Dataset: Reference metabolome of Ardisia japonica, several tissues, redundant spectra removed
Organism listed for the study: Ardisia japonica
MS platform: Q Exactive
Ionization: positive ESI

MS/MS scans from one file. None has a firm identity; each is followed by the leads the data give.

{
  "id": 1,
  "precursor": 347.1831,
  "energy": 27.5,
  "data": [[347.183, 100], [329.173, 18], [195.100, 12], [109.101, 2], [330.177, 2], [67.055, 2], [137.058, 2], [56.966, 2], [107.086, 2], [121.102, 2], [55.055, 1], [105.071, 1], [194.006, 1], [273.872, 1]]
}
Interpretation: Tentative composition C18H28NaO5+. Confidence 0.86.
Structure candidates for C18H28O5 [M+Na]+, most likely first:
  CCC(O)C=CC1C(O)CC(=O)C1CC=CCCCCC(=O)O (0.07)
  2,3-dinor-prostaglandin E2, CCCCCC(O)C=CC1C(O)CC(=O)C1CC=CCC(=O)O (0.04)
  CCC(O)C=CC1C(=O)CC(O)C1CC=CCCCCC(=O)O (0.03)
  other (0.86)
Annotated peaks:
  55.055 C4H7+
  67.055 C5H7+
  105.071 C8H9+
  107.086 C8H11+
  109.101 C8H13+
  121.102 C9H13+
  137.058 C6H10NaO2+
  195.100 C9H16NaO3+
  329.173 C18H26NaO4+ (loss of H2O)
  347.183 precursor

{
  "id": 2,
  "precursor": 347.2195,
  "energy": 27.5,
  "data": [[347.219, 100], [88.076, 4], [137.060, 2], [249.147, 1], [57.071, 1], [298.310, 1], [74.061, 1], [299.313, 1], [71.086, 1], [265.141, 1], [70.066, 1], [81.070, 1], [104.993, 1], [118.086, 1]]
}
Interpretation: Fragments with one fitting formula: 137.060 C8H9O2+, 118.086 C5H12NO2+, 81.070 C6H9+.

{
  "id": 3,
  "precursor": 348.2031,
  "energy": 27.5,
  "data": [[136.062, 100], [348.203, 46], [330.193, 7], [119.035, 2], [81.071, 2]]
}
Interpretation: Ion C17H26N5O3+, likely [M+H]+ of C17H25N5O3; structure open. Confidence 0.79.
Structure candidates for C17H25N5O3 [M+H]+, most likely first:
  O=C(O)CCCCCCCCCCC(=O)Nc1ncnc2nc[nH]c12 (in silico) (0.16)
  other (0.84)
Annotated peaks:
  136.062 C5H6N5+
  330.193 C17H24N5O2+ (loss of H2O)
  348.203 precursor

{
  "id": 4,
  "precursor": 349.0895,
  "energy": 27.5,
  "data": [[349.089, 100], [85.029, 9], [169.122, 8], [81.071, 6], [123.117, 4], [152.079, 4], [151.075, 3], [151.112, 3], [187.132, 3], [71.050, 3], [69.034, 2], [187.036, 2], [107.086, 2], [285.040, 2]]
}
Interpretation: [M+Na]+ of C15H18O8; a weak lead is O=C(O)C=Cc1ccc(OC2OC(CO)C(O)C(O)C2O)cc1 or something close to it. Confidence 0.62.
Structure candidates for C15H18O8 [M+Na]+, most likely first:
  O=C(O)C=Cc1ccc(OC2OC(CO)C(O)C(O)C2O)cc1 (0.18)
  other (0.82)
Annotated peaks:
  69.034 C4H5O+
  71.050 C4H7O+
  81.071 C6H9+
  85.029 C4H5O2+
  107.086 C8H11+
  123.117 C9H15+
  151.075 C9H11O2+
  151.112 C10H15O+
  187.036 C9H8NaO3+
  349.089 precursor

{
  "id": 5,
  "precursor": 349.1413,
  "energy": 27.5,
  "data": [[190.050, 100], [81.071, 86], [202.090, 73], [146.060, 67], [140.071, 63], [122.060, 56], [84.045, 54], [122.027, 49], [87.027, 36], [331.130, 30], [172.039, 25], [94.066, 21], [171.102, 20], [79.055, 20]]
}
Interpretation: Fragments with one fitting formula: 171.102 C9H15O3+, 140.071 C7H10NO2+, 122.060 C7H8NO+.

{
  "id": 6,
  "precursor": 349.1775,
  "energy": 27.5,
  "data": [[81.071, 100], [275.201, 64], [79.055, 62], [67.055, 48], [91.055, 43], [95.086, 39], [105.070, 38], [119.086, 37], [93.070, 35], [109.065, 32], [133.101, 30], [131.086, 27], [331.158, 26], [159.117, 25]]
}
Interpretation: Fragments with one fitting formula: 159.117 C12H15+, 133.101 C10H13+, 131.086 C10H11+, 119.086 C9H11+, 109.065 C7H9O+, 105.070 C8H9+, 95.086 C7H11+, 93.070 C7H9+, 91.055 C7H7+. Often a marker: 91.055 (benzyl or tropylium); isomers are possible.

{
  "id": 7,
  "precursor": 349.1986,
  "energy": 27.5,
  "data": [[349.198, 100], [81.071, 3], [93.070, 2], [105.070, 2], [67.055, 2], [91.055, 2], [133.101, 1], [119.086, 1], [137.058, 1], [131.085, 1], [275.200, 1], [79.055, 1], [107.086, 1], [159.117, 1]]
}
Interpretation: Ion C18H30NaO5+, likely [M+Na]+ of C18H30O5; structure open. Confidence 0.80.
Annotated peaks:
  67.055 C5H7+
  79.055 C6H7+
  81.071 C6H9+
  91.055 C7H7+
  93.070 C7H9+
  105.070 C8H9+
  107.086 C8H11+
  119.086 C9H11+
  131.085 C10H11+
  133.101 C10H13+
  137.058 C6H10NaO2+
  159.117 C12H15+
  275.200 C18H27O2+ (loss of H3NaO3)
  349.198 precursor

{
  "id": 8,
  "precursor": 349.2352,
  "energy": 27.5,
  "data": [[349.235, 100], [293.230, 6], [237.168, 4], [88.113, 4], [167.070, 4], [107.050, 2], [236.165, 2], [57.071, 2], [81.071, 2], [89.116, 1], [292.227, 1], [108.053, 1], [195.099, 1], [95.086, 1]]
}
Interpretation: Fragments with one fitting formula: 107.050 C7H7O+.

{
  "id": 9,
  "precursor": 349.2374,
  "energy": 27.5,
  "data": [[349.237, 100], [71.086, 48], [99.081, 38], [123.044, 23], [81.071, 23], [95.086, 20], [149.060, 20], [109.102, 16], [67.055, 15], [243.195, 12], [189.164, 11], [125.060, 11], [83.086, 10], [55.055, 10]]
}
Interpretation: Ion C21H33O4+, likely [M+H]+ of C21H32O4; structure open. Confidence 0.88.
Annotated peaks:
  55.055 C4H7+
  67.055 C5H7+
  71.086 C5H11+
  81.071 C6H9+
  83.086 C6H11+
  95.086 C7H11+
  99.081 C6H11O+
  109.102 C8H13+
  123.044 C7H7O2+
  125.060 C7H9O2+
  149.060 C9H9O2+
  189.164 C14H21+
  243.195 C14H27O3+
  349.237 precursor

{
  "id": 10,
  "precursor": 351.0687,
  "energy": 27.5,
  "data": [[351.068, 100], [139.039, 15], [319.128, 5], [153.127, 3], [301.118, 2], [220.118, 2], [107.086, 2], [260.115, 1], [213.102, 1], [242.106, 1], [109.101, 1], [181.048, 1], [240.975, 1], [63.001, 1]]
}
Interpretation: Fragments with one fitting formula: 139.039 C7H7O3+, 109.101 C8H13+, 107.086 C8H11+.

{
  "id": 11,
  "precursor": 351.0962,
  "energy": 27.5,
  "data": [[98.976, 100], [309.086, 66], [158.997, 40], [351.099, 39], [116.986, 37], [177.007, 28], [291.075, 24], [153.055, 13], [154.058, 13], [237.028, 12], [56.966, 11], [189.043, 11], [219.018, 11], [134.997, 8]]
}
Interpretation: Reads as calcium adduct ion (CaC12H23O9+). Confidence 0.72.

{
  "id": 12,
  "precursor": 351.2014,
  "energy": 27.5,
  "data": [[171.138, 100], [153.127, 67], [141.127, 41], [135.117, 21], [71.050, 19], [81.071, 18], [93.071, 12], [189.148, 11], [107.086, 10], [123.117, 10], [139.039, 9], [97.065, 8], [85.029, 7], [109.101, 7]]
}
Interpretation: Ion C16H31O8+, likely [M+H]+ of C16H30O8; structure open. Confidence 0.79.
Annotated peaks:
  71.050 C4H7O+
  81.071 C6H9+
  85.029 C4H5O2+
  93.071 C7H9+
  97.065 C6H9O+
  107.086 C8H11+
  109.101 C8H13+
  123.117 C9H15+
  135.117 C10H15+
  139.039 C7H7O3+
  141.127 C9H17O+
  153.127 C10H17O+
  171.138 C10H19O2+
  189.148 C10H21O3+

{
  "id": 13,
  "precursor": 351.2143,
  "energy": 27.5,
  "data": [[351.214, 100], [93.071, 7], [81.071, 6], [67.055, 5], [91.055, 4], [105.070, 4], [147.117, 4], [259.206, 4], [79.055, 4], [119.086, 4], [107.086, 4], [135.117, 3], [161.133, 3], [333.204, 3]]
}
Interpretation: Tentative composition C18H32NaO5+. This spectrum alone may not be enough to confirm it. Confidence 0.51.
Annotated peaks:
  67.055 C5H7+
  79.055 C6H7+
  81.071 C6H9+
  91.055 C7H7+
  93.071 C7H9+
  105.070 C8H9+
  107.086 C8H11+
  119.086 C9H11+
  135.117 C10H15+
  147.117 C11H15+
  161.133 C12H17+
  259.206 C18H27O+ (loss of H5NaO4)
  333.204 C18H30NaO4+ (loss of H2O)
  351.214 precursor

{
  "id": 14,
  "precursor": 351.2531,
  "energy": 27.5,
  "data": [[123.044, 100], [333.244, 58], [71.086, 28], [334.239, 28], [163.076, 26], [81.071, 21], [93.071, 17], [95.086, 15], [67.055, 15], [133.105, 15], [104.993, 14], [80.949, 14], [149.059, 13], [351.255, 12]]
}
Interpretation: Mass differences fit H2O to 333.244. Candidate ion formulas, none certain: C21H35O4+ (46% of fragment height). Top candidate: [M+H]+ of C21H34O4. Assuming C21H35O4+: peaks explained: 333.244 C21H33O3+, 163.076 C10H11O2+, 149.059 C9H9O2+, 123.044 C7H7O2+, 95.086 C7H11+, 93.071 C7H9+, 81.071 C6H9+, 71.086 C5H11+, 67.055 C5H7+.

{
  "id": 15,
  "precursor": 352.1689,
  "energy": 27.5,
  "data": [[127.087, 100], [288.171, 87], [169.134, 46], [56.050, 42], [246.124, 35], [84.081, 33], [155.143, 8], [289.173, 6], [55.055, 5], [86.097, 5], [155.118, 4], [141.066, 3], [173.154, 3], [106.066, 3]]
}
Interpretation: Fragments with one fitting formula: 169.134 C9H17N2O+, 155.143 C10H19O+, 127.087 C6H11N2O+. Candidate ion formulas, none certain: C17H26N3O3S+ (72% of fragment height).
